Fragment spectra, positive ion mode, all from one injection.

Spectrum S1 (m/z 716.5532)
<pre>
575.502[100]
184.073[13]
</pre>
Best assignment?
Probably PC O-32:2, C40H78NO7P, as [M+H]+. (p = 0.77). It comes off at 381 s.
Peak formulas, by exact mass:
- 184.073 C5H15NO4P+
- 575.502 C37H67O4+

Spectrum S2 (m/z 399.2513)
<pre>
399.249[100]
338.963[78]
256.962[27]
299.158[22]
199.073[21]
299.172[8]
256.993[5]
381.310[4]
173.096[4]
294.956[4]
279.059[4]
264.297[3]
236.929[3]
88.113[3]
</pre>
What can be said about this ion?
Best ion formula, uncertain: C18H40O7P+. It comes off at 256 s.

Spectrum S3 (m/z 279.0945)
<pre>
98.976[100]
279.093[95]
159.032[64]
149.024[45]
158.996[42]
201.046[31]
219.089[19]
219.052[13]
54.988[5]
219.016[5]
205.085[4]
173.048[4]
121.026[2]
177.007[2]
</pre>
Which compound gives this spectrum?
Composition C18H16OP+; not identified further. Much of the strong signal is not assigned to this ion. It comes off at 323 s.

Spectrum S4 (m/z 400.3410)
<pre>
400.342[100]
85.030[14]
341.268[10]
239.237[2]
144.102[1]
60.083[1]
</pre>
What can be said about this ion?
Composition C23H46NO4+; not identified further. It comes off at 82 s.

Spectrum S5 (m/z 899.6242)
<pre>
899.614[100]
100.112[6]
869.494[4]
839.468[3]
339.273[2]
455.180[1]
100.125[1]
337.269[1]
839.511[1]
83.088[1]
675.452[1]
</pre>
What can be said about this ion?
Best ion formula, uncertain: C52H88N2O8P+. This scan alone may not settle the call. It comes off at 325 s.

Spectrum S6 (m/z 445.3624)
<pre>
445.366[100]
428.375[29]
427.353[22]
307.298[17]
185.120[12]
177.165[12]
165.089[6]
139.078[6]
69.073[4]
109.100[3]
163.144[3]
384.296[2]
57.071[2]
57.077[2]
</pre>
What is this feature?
Neutral losses: H2O to 427.353. Fragments with one fitting formula: 109.100 C8H13+. It comes off at 358 s.

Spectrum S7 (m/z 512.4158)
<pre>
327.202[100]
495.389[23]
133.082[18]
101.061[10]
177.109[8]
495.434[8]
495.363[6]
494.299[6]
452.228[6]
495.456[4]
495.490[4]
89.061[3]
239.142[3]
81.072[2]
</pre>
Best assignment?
Neutral losses: NH3 to 495.389. It comes off at 267 s.

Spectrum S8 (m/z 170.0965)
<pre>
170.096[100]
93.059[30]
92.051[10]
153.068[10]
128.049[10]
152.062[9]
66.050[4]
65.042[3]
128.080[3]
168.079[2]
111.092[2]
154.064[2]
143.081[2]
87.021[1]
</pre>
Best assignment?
Best ion formula, uncertain: C12H12N+. The call may need more than this one scan. It comes off at 182 s.

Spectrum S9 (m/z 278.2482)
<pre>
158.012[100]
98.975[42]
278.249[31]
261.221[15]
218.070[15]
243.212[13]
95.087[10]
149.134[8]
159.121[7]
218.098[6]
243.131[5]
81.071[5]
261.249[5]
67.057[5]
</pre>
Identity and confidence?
Neutral losses: NH3 to 261.221, H2O + NH3 to 243.212. It comes off at 105 s.

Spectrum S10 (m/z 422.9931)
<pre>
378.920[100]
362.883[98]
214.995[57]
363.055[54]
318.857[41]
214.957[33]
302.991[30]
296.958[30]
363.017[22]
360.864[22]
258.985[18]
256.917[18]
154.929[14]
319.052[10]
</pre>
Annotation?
Likely inorganic or metal-containing ion. (p = 0.65). It comes off at 73 s.

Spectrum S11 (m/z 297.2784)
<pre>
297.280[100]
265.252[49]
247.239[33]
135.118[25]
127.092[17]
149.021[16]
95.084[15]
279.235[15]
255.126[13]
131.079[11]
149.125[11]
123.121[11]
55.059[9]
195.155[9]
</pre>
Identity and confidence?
C19H37O2+; most likely C19H36O2 as [M+H]+. No structure assigned. It comes off at 154 s.

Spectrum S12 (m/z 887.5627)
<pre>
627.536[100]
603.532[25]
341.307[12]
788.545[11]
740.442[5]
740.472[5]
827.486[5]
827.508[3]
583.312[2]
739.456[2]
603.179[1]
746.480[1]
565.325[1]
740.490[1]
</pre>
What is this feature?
Tentatively the lipid PI 38:4 (C47H83O13P, [M+H]+). (p = 0.63). It comes off at 360 s.
Peak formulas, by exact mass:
- 603.532 C39H71O4+
- 627.536 C41H71O4+
- 788.545 C46H76O10+•

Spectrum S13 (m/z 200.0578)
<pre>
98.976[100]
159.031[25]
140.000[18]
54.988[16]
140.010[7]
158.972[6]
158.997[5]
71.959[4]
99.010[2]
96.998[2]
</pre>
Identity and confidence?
Likely calcium adduct ion: CaC7H14NO3+. (p = 0.58). It comes off at 111 s.

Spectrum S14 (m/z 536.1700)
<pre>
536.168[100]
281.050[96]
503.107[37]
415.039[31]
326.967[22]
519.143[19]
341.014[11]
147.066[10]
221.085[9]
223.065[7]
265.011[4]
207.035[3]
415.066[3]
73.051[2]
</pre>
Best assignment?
Likely siloxane background ion. (p = 0.95). It comes off at 419 s.

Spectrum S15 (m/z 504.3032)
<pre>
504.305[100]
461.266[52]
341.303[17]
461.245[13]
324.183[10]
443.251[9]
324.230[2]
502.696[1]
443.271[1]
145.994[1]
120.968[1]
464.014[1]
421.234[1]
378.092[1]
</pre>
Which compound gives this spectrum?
Best ion formula, uncertain: C23H48NNaO7P+. This scan alone may not settle the call. It comes off at 152 s.

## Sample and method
Species: Homo sapiens
Material: plasma
Title: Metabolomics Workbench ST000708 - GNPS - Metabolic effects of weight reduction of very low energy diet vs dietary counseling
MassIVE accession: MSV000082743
